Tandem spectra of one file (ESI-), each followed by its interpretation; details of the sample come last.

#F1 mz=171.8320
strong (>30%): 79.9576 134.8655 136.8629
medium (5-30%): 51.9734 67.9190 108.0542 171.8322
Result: Reads as inorganic or metal-containing ion. Confidence 0.80. Eluted at 1.8 min. CE 77.

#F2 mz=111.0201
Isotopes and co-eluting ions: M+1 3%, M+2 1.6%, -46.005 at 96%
strong (>30%): 41.9986 [CNO- loss of C3H3NO] 111.0201 [C4H3N2O2- (precursor)]
Result: Ion formula C4H3N2O2-; adduct and structure open. This scan alone may not settle the call. Confidence 0.98. Eluted at 1.8 min. CE 77.

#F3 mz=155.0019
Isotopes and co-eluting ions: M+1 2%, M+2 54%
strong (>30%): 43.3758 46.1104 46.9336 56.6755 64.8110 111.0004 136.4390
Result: Ion formula probably C3H7O5S-. This scan alone may not settle the call. Much of the strong signal is not assigned to this ion. Eluted at 1.8 min. CE 77.

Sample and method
MS platform: Thermo Orbitrap Exploris 240
Preparation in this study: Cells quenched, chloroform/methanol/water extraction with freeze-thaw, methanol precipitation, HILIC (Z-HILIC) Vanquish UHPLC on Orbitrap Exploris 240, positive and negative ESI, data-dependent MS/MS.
Run type: pooled QC
This injection: material: Bacterial cells
Data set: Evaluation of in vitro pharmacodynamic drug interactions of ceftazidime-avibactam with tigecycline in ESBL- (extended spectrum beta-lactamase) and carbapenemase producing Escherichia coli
